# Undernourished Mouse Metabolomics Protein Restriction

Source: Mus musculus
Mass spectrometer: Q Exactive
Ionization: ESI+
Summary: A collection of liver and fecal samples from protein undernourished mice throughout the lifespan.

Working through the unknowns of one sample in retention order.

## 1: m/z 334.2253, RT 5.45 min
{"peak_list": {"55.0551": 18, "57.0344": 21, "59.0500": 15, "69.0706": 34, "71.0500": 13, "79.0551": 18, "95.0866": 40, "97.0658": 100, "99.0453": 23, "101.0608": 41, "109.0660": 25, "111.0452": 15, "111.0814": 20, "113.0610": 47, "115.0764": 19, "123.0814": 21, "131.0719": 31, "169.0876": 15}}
Ion C16H32NO6+, likely [M+NH4]+ of C16H28O6; structure open. (p = 0.87).
Fragment ions: 169.0876 = C12H11N+• | 123.0814 = C8H11O+ | 115.0764 = C6H11O2+ | 111.0814 = C7H11O+ | 97.0658 = C6H9O+ | 79.0551 = C6H7+ | 71.0500 = C4H7O+ | 69.0706 = C5H9+ | 59.0500 = C3H7O+ | 57.0344 = C3H5O+ | 55.0551 = C4H7+

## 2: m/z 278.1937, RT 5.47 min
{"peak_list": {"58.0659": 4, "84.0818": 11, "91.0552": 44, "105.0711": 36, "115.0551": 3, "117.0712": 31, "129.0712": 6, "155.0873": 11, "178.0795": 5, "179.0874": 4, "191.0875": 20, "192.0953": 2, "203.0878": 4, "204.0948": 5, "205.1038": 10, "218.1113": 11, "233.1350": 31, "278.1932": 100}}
Precursor loses C2H7N to 233.1350. Low-mass fragments fit 91.0552 C7H7+, 58.0659 C3H8N+. Formula: undetermined. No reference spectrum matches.

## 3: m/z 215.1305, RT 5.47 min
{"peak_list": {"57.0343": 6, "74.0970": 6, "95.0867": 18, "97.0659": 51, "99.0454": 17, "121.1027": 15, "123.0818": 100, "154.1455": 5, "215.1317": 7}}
Low-mass fragments fit 74.0970 C4H12N+, 57.0343 C3H5O+. Formula: undetermined. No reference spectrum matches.

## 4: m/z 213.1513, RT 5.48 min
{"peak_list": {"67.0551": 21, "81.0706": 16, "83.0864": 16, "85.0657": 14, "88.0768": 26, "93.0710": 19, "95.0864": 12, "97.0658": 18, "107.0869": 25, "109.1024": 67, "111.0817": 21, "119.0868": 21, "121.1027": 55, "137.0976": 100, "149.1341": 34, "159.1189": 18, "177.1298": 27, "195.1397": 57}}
Precursor loses H2O to 195.1397, 2 H2O to 177.1298, 3 H2O to 159.1189, CH2O2 + H2O to 149.1341. Low-mass fragments fit 97.0658 C6H9O+, 95.0864 C7H11+, 85.0657 C5H9O+, 83.0864 C6H11+, 67.0551 C5H7+. Formula: undetermined. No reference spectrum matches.

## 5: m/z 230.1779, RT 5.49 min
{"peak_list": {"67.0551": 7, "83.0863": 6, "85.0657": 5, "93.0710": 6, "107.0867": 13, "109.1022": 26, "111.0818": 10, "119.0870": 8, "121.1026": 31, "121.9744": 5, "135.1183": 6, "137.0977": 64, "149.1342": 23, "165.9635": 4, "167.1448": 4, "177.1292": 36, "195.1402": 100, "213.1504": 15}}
Precursor loses NH3 to 213.1504, H2O + NH3 to 195.1402. Low-mass fragments fit 85.0657 C5H9O+, 67.0551 C5H7+. Formula: undetermined. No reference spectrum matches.

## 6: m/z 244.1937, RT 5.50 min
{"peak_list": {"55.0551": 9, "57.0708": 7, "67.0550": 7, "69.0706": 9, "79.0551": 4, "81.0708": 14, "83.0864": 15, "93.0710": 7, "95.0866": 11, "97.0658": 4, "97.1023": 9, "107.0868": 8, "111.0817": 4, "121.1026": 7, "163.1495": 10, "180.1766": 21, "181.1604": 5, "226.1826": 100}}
Precursor loses H2O to 226.1826, CH2O2 + H2O to 180.1766. Formula: undetermined. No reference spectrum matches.

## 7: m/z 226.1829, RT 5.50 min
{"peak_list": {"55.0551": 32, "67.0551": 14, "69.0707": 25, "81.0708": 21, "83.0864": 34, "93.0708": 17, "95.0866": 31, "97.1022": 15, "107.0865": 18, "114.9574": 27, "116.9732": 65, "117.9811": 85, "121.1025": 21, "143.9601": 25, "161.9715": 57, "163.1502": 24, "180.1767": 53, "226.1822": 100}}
Precursor loses CH2O2 to 180.1767. Low-mass fragments fit 107.0865 C8H11+, 97.1022 C7H13+, 93.0708 C7H9+, 83.0864 C6H11+, 81.0708 C6H9+, 69.0707 C5H9+, 67.0551 C5H7+, 55.0551 C4H7+. Formula: undetermined. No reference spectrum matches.

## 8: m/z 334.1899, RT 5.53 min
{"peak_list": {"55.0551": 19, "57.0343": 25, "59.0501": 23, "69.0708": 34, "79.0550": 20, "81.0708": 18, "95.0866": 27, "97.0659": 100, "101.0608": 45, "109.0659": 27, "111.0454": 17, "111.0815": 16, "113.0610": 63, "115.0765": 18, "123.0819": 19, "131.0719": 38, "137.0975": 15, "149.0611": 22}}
Low-mass fragments fit 111.0815 C7H11O+, 101.0608 C5H9O2+, 95.0866 C7H11+, 81.0708 C6H9+, 79.0550 C6H7+, 69.0708 C5H9+, 59.0501 C3H7O+, 57.0343 C3H5O+, 55.0551 C4H7+. Formula: undetermined. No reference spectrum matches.

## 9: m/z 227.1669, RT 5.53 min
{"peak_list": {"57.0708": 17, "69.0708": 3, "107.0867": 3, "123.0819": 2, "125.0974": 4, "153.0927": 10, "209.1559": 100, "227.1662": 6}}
Precursor loses H2O to 209.1559. Low-mass fragments fit 57.0708 C4H9+. Formula: undetermined. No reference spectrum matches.

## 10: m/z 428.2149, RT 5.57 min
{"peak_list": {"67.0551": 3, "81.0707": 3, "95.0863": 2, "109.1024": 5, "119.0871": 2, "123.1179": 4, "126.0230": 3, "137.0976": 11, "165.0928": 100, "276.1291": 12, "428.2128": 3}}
Best ion formula, uncertain: C21H31N3NaO5+. This ion alone may not settle the call. Some main peaks are unassigned, so the spectrum may be mixed.

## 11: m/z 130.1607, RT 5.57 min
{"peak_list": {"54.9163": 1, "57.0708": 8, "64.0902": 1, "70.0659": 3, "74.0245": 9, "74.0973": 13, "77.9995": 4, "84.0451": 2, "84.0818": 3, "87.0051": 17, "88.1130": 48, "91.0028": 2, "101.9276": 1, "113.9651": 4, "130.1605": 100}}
Precursor loses C3H6 to 88.1130, C4H8 to 74.0973. Low-mass fragments fit 88.1130 C5H14N+, 74.0973 C4H12N+, 57.0708 C4H9+. Formula: undetermined. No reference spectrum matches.

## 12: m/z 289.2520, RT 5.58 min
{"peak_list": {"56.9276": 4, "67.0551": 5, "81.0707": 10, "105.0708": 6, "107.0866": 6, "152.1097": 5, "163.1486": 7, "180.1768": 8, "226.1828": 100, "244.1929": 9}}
Low-mass fragments fit 163.1486 C12H19+, 105.0708 C8H9+, 81.0707 C6H9+, 67.0551 C5H7+. Formula: undetermined. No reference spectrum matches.

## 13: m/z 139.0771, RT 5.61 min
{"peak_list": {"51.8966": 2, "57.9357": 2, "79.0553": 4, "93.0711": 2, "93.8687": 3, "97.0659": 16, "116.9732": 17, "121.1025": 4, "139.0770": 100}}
Precursor loses C2H2O to 97.0659, CH2O2 to 93.0711, C2H4O2 to 79.0553. Low-mass fragments fit 79.0553 C6H7+. Formula: undetermined. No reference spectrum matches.

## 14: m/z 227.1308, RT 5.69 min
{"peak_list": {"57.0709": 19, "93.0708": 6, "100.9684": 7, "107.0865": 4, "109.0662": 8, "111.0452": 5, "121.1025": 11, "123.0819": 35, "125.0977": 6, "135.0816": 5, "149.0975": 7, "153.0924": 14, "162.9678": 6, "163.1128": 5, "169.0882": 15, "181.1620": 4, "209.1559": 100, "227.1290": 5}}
Low-mass fragments fit 93.0708 C7H9+, 57.0709 C4H9+. Formula: undetermined. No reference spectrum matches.

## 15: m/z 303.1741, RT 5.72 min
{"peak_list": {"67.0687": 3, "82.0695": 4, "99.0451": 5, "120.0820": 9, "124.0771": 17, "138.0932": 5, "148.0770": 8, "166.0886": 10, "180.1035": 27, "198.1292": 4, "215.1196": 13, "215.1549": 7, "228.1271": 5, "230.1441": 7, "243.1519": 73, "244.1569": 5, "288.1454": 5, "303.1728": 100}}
Precursor loses C2H4O2 to 243.1519. Low-mass fragments fit 99.0451 C5H7O2+. Formula: undetermined. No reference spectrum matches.
